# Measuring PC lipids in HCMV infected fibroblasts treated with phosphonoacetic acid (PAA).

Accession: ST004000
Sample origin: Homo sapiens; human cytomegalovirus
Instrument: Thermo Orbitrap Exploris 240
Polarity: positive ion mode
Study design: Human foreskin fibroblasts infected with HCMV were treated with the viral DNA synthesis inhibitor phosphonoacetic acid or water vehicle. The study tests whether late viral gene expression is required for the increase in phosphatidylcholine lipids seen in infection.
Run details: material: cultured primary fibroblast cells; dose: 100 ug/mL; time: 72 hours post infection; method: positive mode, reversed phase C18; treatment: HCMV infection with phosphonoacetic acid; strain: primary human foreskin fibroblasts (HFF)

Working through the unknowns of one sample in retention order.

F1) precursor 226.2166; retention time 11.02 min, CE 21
mz 86.0964 | intensity 265 | label C5H12N+,
mz 90.9766 | intensity 323,
mz 100.1121 | intensity 241 | label C6H14N+,
mz 101.1155 | intensity 225,
mz 102.1278 | intensity 306 | label C6H16N+,
mz 109.0302 | intensity 192,
mz 126.1277 | intensity 923 | label C8H16N+,
mz 154.1588 | intensity 942 | label C10H20N+ (loss of C4H8O),
mz 184.1697 | intensity 335 | label C11H22NO+ (loss of C3H6),
mz 226.2166 | intensity 9999 | label precursor
Annotation: Tentative composition C14H28NO+. Estimated probability 0.84.

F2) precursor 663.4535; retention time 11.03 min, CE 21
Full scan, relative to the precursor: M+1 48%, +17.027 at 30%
mz 439.2035 | intensity 714 | label C26H32O4P+,
mz 495.2657 | intensity 5307 | label C30H40O4P+,
mz 496.2696 | intensity 280,
mz 551.3281 | intensity 5893 | label C34H48O4P+,
mz 552.3308 | intensity 245,
mz 607.3906 | intensity 4882 | label C38H56O4P+ (loss of C4H8),
mz 608.3952 | intensity 219,
mz 663.4534 | intensity 9999 | label precursor
Annotation: Likely Tris(2,4-di-tert-butylphenyl)phosphate, CC(C)(C)c1ccc(OP(=O)(Oc2ccc(C(C)(C)C)cc2C(C)(C)C)Oc2ccc(C(C)(C)C)cc2C(C)(C)C)c(C(C)(C)C)c1 (C42H63O4P, [M+H]+). Likely class: Organic phosphoric acids and derivatives. Estimated probability 0.82.
Ranked candidates for C42H63O4P [M+H]+: Tris(2,4-di-tert-butylphenyl)phosphate, CC(C)(C)c1ccc(OP(=O)(Oc2ccc(C(C)(C)C)cc2C(C)(C)C)Oc2ccc(C(C)(C)C)cc2C(C)(C)C)c(C(C)(C)C)c1 (0.82) | something else (0.18)

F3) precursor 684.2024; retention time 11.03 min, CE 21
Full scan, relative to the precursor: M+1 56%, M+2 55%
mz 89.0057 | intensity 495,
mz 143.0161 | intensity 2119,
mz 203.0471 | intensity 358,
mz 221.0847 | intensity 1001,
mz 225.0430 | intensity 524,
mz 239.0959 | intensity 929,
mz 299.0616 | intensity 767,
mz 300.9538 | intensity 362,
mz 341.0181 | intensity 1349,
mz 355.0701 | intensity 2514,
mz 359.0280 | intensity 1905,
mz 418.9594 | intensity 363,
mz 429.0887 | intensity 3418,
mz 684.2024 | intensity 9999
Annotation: Reads as siloxane background ion. Estimated probability 0.95.

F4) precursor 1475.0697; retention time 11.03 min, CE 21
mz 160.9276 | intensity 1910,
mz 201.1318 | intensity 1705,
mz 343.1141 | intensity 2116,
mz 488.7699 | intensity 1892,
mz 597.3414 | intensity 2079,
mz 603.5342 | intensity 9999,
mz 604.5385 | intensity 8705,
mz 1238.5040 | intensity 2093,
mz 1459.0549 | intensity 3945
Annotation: Composition C81H154NO17P2+; not identified further. A better scan would help confirm this. Much of the strong signal is not assigned to this ion.

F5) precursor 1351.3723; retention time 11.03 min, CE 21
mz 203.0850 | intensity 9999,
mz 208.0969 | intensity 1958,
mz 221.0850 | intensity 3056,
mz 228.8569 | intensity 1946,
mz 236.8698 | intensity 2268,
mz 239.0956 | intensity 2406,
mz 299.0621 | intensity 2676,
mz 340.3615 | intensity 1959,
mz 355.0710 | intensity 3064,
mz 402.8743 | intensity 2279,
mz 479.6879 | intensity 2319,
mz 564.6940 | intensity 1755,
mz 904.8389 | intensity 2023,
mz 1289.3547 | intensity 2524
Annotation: Reads as siloxane background ion. A better scan would help confirm this. Estimated probability 0.93.

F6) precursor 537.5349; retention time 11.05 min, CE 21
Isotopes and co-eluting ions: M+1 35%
mz 72.9638 | intensity 215,
mz 98.0152 | intensity 203,
mz 112.8392 | intensity 197,
mz 113.9577 | intensity 212,
mz 133.9821 | intensity 220,
mz 242.8334 | intensity 218,
mz 281.2949 | intensity 2759 | label C18H37N2+,
mz 282.2790 | intensity 5195 | label C18H36NO+,
mz 285.0303 | intensity 203,
mz 299.3056 | intensity 4506 | label C18H39N2O+,
mz 317.2965 | intensity 211,
mz 358.4391 | intensity 222,
mz 505.3847 | intensity 238,
mz 537.5348 | intensity 9999 | label precursor
Annotation: [M+H]+ of C34H68N2O2; probably N-[2-(hexadecanoylamino)ethyl]hexadecanamide, CCCCCCCCCCCCCCCC(=O)NCCNC(=O)CCCCCCCCCCCCCCC or a near isomer. Likely class: Fatty Acyls. Estimated probability 0.71.
Ranked candidates for C34H68N2O2 [M+H]+: N-[2-(hexadecanoylamino)ethyl]hexadecanamide, CCCCCCCCCCCCCCCC(=O)NCCNC(=O)CCCCCCCCCCCCCCC (0.71) | 2-hexyl-N-[2-(2-hexyldecanoylamino)ethyl]decanamide, CCCCCCCCC(CCCCCC)C(=O)NCCNC(=O)C(CCCCCC)CCCCCCCC (0.04) | something else (0.25)

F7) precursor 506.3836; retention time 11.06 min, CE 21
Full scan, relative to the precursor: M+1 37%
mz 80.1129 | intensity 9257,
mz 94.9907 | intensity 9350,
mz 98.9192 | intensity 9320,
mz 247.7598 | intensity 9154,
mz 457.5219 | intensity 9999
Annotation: Tentative composition C30H52NO5+. A better scan would help confirm this. Much of the strong signal is not assigned to this ion.

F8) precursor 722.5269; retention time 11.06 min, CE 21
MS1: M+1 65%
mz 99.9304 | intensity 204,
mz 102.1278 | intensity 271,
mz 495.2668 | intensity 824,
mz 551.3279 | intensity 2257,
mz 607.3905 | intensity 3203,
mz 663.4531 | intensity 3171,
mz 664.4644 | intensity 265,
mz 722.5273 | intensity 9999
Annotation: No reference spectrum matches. Candidate ion formulas, none certain: C45H73NO4P+ (87% of fragment height). Losses from the precursor: C3H9N to 663.4531.
